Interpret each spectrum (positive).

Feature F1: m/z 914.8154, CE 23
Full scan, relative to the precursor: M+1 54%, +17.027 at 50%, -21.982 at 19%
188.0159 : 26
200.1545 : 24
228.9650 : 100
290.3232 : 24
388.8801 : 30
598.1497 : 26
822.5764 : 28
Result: Ion formula probably C58H108NO6+. Some main peaks are unassigned, so the spectrum may be mixed. Eluted at 11.7 min.

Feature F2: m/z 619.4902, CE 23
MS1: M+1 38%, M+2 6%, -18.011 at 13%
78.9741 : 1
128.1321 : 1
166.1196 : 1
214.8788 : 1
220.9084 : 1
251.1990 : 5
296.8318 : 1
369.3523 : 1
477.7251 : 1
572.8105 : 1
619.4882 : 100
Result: The ion is C36H68NaO6+. This ion alone may not settle the call. Eluted at 11.7 min.

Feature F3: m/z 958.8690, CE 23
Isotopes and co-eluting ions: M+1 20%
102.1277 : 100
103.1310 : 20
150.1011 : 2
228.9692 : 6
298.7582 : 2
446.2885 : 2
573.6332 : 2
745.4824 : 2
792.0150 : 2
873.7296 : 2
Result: The ion is C61H114NO6+. What was isolated is the M+2 isotope of that ion. Estimated probability 0.91. Eluted at 11.7 min.

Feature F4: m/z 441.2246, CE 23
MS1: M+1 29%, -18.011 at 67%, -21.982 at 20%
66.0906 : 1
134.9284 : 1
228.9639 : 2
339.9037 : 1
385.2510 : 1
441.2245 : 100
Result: Ion formula probably C24H34NaO6+. This ion alone may not settle the call. Eluted at 11.7 min.

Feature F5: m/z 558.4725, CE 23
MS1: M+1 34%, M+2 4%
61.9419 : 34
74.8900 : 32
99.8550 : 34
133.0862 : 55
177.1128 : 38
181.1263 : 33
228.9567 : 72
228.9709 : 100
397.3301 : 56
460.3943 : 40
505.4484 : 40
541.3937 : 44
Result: The ion is C32H64NO6+. A better scan would help confirm this. Some main peaks are unassigned, so the spectrum may be mixed. Eluted at 11.7 min.

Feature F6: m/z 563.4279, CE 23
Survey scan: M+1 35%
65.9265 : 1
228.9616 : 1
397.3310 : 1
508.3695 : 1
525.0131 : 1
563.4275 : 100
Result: Ion formula probably C32H60NaO6+. This ion alone may not settle the call. Eluted at 11.6 min.

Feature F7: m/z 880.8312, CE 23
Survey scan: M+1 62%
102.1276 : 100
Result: Ion formula probably C55H110NO6+. A better scan would help confirm this. Estimated probability 0.89. Eluted at 11.7 min.

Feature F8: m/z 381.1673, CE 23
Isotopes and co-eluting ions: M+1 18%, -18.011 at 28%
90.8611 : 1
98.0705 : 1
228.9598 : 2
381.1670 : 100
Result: Ion formula probably C21H26NaO5+. This ion alone may not settle the call. Eluted at 11.6 min.

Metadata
Organism: Homo sapiens
Instrument: Thermo Orbitrap Exploris 240
Study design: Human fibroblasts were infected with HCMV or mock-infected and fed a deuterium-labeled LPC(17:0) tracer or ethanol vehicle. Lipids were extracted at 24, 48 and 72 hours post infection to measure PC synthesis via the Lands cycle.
Time: 72 hours post infection
Strain: HFF-hTERT fibroblasts
Material: cultured fibroblast cells
Treatment: mock infection
Sample: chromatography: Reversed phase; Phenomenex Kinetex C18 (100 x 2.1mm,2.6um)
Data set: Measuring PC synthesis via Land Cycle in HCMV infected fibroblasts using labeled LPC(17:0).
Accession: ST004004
